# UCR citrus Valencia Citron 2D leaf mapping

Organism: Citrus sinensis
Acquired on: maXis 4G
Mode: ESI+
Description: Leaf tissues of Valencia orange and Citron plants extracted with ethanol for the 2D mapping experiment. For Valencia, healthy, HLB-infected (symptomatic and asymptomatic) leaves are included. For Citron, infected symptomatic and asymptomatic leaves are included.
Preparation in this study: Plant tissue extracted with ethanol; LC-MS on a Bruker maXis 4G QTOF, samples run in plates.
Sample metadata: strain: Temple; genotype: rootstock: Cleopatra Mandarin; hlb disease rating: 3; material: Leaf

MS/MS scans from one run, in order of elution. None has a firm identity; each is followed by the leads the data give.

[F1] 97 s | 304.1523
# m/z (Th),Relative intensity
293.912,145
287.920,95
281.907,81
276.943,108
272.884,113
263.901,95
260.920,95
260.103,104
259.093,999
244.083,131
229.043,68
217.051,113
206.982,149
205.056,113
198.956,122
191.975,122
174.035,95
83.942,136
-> Composition C17H22NO4+; not identified further. This scan alone may not settle the call. Some main peaks are unassigned, so the spectrum may be mixed.

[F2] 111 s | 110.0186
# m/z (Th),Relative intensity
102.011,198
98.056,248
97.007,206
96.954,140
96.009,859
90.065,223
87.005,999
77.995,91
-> Probably not a sample metabolite as such: magnesium adduct ion, MgC2H7O2Na+. This scan alone may not settle the call. (p = 0.80)

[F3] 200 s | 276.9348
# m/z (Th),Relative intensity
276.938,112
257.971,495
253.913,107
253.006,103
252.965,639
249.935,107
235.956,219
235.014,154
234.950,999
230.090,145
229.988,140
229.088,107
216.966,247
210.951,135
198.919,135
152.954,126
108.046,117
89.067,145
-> Likely inorganic or metal-containing ion. This scan alone may not settle the call. (p = 0.77)
